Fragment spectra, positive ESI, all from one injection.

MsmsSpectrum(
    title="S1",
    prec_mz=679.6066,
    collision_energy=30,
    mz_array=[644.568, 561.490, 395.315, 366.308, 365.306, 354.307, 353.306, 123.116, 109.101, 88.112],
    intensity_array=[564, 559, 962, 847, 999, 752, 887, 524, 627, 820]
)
Ion formula probably C42H80NO5+. The selected precursor is its M+1 isotope peak. Observed at 18.0 min.

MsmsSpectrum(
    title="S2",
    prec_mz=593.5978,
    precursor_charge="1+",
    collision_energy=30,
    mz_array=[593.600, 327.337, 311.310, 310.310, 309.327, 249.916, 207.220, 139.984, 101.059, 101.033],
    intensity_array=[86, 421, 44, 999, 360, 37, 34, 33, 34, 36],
    ion=["precursor", "", "", "C20H40NO+", "C20H41N2+", "", "", "", "", ""]
)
[M+H]+ of C38H76N2O2; probably CCCCCCCCCCCCCCCCCC(=O)NCCNC(=O)CCCCCCCCCCCCCCCCC or a near isomer. Class: Fatty Acyls. Confidence 0.75. Observed at 18.0 min.
Possible structures for C38H76N2O2 [M+H]+ (probability): CCCCCCCCCCCCCCCCCC(=O)NCCNC(=O)CCCCCCCCCCCCCCCCC, p=75%; something else, p=25%

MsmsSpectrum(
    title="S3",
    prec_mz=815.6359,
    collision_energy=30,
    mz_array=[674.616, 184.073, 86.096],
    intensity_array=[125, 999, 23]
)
The ion is C46H89NO8P+. Class: Glycerophospholipids. The selected precursor is its M+1 isotope peak. Confidence 0.95. The spectrum may be mixed. Observed at 18.0 min.

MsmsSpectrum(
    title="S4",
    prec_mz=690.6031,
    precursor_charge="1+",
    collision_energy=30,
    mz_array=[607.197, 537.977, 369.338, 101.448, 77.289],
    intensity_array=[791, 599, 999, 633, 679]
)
Ion formula probably C43H80NO5+. Some main peaks are unassigned, so the spectrum may be mixed. Observed at 18.0 min.

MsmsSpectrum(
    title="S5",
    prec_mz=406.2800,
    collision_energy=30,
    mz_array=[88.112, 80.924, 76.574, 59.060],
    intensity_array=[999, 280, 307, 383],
    ion=["C5H14N+", "", "", ""]
)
Ion formula probably C20H40NO7+. This ion alone may not settle the call. Confidence 0.64. The spectrum may be mixed. Observed at 18.0 min.

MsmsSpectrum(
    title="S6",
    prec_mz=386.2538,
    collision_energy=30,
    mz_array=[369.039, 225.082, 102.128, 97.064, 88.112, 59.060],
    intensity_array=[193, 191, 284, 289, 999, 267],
    ion=["", "", "C6H16N+", "C6H9O+", "C5H14N+", ""]
)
Ion formula probably C20H36NO6+. This scan alone may not settle the call. Confidence 0.88. The spectrum may be mixed. Observed at 18.0 min.

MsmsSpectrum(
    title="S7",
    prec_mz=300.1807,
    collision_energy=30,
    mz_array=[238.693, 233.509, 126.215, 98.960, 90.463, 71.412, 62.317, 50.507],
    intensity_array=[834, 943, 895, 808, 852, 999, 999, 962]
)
Ion formula probably C15H26NO5+. This scan alone may not settle the call. Some main peaks are unassigned, so the spectrum may be mixed. Observed at 18.0 min.

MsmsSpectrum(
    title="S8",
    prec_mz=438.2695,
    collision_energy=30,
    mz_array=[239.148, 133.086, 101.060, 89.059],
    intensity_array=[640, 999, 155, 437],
    ion=["C10H23O6+ (C10H17NO3 lost)", "C6H13O3+", "C5H9O2+", "C4H9O2+"]
)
Ion formula probably C20H40NO9+. The call may need more than this one scan. Confidence 0.78. The spectrum may be mixed. Observed at 18.0 min.

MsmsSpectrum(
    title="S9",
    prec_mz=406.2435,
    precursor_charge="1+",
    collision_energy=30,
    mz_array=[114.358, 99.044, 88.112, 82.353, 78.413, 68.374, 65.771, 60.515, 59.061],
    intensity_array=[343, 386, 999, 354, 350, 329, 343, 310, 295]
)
Ion formula probably C19H36NO8+. This scan alone may not settle the call. Some main peaks are unassigned, so the spectrum may be mixed. Observed at 18.0 min.

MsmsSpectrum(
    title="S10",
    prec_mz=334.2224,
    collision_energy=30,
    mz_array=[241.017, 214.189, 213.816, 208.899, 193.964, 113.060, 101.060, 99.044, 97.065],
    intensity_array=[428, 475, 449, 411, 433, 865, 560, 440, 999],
    ion=["", "", "", "", "", "C6H9O2+", "C5H9O2+", "C5H7O2+", "C6H9O+"]
)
Ion formula probably C16H32NO6+. Confidence 0.84. The spectrum may be mixed. Observed at 18.0 min.

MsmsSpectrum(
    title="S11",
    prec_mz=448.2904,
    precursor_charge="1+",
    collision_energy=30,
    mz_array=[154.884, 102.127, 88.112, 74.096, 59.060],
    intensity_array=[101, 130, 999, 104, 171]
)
Fragments with one fitting formula: 102.127 C6H16N+, 88.112 C5H14N+, 74.096 C4H12N+, 59.060 C2H7N2+. Observed at 18.0 min.

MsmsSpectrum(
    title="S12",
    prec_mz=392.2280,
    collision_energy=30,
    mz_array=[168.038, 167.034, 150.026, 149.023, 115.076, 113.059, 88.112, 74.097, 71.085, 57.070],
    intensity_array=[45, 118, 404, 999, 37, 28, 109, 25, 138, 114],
    ion=["", "C8H7O4+", "", "C8H5O3+", "", "", "C5H14N+", "", "C5H11+", "C4H9+"]
)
Ion formula probably C18H34NO8+. This ion alone may not settle the call. Confidence 0.52. The spectrum may be mixed. Observed at 18.0 min.

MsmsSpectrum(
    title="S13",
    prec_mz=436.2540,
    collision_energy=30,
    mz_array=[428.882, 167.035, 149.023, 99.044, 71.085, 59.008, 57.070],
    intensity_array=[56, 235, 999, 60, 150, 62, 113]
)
Fragments with one fitting formula: 99.044 C5H7O2+, 71.085 C5H11+, 57.070 C4H9+. The spectrum may be mixed. Observed at 18.0 min.

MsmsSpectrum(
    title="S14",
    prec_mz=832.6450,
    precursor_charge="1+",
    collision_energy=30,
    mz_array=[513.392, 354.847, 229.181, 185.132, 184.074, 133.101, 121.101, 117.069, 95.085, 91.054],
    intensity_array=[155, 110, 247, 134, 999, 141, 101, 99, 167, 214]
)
Fragments with one fitting formula: 133.101 C10H13+, 121.101 C9H13+, 117.069 C9H9+, 95.085 C7H11+, 91.054 C7H7+. Commonly read as 91.054 (benzyl or tropylium), though other structures fit. Observed at 18.0 min.

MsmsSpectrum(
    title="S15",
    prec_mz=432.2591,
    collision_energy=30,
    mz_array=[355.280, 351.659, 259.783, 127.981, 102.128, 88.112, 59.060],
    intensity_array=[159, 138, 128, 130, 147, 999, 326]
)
Fragments with one fitting formula: 102.128 C6H16N+, 88.112 C5H14N+, 59.060 C2H7N2+. The spectrum may be mixed. Observed at 18.0 min.

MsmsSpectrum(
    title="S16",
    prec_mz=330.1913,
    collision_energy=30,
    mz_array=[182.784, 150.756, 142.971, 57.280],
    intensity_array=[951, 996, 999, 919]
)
Ion formula probably C16H28NO6+. This scan alone may not settle the call. Some main peaks are unassigned, so the spectrum may be mixed. The spectrum may be mixed. Observed at 18.0 min.

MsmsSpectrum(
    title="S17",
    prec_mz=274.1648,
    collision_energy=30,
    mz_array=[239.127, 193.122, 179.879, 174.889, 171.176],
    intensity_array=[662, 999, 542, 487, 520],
    ion=["C13H19O4+ (H2O + NH3 lost)", "C12H17O2+ (CH7NO3 lost)", "", "", ""]
)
Ion formula probably C13H24NO5+. Confidence 0.51. The spectrum may be mixed. Observed at 18.0 min.

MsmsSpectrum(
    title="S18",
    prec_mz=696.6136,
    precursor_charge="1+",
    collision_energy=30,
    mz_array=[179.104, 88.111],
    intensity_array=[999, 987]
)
Ion formula probably C42H82NO6+. This ion alone may not settle the call. Some main peaks are unassigned, so the spectrum may be mixed. Observed at 18.0 min.

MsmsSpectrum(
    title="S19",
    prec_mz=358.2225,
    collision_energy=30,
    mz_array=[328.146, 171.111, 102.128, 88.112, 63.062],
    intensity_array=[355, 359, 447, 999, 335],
    ion=["", "", "C6H16N+", "C5H14N+", ""]
)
Ion formula probably C18H32NO6+. This scan alone may not settle the call. Confidence 0.71. The spectrum may be mixed. Observed at 18.0 min.

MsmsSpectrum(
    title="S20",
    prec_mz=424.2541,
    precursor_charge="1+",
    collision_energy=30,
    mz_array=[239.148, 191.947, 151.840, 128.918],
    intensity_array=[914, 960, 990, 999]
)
Ion formula probably C19H38NO9+. This ion alone may not settle the call. Some main peaks are unassigned, so the spectrum may be mixed. The spectrum may be mixed. Observed at 18.0 min.

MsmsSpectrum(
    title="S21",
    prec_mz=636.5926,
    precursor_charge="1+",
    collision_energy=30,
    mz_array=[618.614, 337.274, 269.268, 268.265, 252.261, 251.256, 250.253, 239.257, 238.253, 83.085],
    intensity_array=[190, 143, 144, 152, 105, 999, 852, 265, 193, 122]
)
The ion is C40H78NO4+. Some main peaks are unassigned, so the spectrum may be mixed. Observed at 18.0 min.

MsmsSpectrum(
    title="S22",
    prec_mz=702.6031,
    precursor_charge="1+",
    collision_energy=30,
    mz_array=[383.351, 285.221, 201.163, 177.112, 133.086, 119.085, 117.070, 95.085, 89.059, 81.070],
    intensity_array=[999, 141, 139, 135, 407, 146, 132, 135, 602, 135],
    ion=["C24H47O3+", "C20H29O+", "C15H21+", "", "", "C9H11+", "C9H9+", "C7H11+", "", "C6H9+"]
)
Ion formula probably C44H80NO5+. Observed at 18.0 min.

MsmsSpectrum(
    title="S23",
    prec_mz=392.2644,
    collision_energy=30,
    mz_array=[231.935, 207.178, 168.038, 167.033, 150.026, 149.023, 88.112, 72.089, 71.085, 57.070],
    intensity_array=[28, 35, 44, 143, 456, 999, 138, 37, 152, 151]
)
Fragments with one fitting formula: 88.112 C5H14N+, 71.085 C5H11+, 57.070 C4H9+. The spectrum may be mixed. Observed at 18.0 min.

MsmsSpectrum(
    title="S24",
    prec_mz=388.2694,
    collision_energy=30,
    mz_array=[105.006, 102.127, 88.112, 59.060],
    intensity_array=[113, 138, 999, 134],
    ion=["", "C6H16N+", "C5H14N+", ""]
)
Ion formula probably C20H38NO6+. This scan alone may not settle the call. Confidence 0.88. The spectrum may be mixed. Observed at 18.0 min.

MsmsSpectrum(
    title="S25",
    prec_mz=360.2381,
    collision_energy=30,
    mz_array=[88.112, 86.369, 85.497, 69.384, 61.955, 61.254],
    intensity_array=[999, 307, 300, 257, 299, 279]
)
Ion formula probably C18H34NO6+. This scan alone may not settle the call. Some main peaks are unassigned, so the spectrum may be mixed. Observed at 18.0 min.

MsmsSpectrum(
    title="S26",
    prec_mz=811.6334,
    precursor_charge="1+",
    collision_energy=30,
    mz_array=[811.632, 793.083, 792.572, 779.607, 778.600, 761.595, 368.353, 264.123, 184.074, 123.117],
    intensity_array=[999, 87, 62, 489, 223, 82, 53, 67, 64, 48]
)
Mass differences fit CH4O to 779.607. Fragments with one fitting formula: 123.117 C9H15+. Observed at 18.1 min.

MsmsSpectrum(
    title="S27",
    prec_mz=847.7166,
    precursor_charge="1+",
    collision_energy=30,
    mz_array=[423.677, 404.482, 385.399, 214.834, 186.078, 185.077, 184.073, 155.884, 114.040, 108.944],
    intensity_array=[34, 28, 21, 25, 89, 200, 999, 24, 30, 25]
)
Ion formula probably C48H98N2O7P+. The selected precursor is its M+2 isotope peak. Confidence 0.86. Observed at 18.1 min.

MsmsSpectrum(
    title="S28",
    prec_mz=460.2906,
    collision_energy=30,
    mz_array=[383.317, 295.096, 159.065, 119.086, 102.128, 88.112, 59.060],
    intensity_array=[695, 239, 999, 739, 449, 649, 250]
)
Fragments with one fitting formula: 119.086 C9H11+, 102.128 C6H16N+, 88.112 C5H14N+, 59.060 C2H7N2+. The spectrum may be mixed. Observed at 18.1 min.

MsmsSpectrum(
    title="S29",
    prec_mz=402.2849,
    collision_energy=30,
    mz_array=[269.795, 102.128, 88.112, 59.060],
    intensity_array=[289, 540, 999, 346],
    ion=["", "C6H16N+", "C5H14N+", ""]
)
Ion formula probably C21H40NO6+. This scan alone may not settle the call. Confidence 0.88. The spectrum may be mixed. Observed at 18.1 min.

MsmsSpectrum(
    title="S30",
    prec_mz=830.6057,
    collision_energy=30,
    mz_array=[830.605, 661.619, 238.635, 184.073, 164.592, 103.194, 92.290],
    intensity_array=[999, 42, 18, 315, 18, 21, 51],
    ion=["precursor", "", "", "C5H15NO4P+", "", "", ""]
)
Ion formula probably C49H85NO7P+. Observed at 18.1 min.

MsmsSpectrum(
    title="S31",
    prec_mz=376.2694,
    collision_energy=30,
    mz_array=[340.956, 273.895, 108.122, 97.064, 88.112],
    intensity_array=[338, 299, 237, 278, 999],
    ion=["", "", "", "C6H9O+", "C5H14N+"]
)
Ion formula probably C19H38NO6+. This scan alone may not settle the call. Confidence 0.89. The spectrum may be mixed. Observed at 18.1 min.

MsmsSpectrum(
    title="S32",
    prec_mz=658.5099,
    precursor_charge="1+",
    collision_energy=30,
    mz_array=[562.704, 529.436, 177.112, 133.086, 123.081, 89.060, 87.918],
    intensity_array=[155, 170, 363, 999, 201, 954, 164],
    ion=["", "", "C8H17O4+", "C6H13O3+", "C8H11O+", "C4H9O2+", ""]
)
Likely formula C33H68O11 ([M+NH4]+, ion C33H72NO11+). Class: Organooxygen compounds. Confidence 0.75. Observed at 18.1 min.
Possible structures for C33H68O11 [M+NH4]+ (probability): C13-Alcohol-10-ethoxylate, CCCCCCCCCCCCCOCCOCCOCCOCCOCCOCCOCCOCCOCCOCCO, p=22%; CCCCCCCCCCCC(C)OCCOCCOCCOCCOCCOCCOCCOCCOCCOCCO, p=20%; CC(C)CCCCCCCCCCOCCOCCOCCOCCOCCOCCOCCOCCOCCOCCO, p=5%; something else, p=53%

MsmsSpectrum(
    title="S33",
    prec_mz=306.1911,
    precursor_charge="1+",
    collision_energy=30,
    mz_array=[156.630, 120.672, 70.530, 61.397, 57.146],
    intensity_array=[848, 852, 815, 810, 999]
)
Ion formula probably C14H28NO6+. This ion alone may not settle the call. Some main peaks are unassigned, so the spectrum may be mixed. Observed at 18.1 min.

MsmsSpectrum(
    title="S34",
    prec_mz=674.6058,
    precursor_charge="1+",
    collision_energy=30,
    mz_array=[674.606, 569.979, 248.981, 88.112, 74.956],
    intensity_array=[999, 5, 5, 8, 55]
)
The ion is C41H81NNaO4+. This ion alone may not settle the call. Observed at 18.1 min.

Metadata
Sample origin: Caenorhabditis elegans
Instrument: Thermo Orbitrap ID-X Tribrid
Sample: genotype: wild type; medium: NGM plates with OP50, 51 mM NaCl; material: whole worms (day 1 adults); time: day 1 adult; method: positive mode lipidomics, C18; sample source: C.Elegans tissue
Dataset: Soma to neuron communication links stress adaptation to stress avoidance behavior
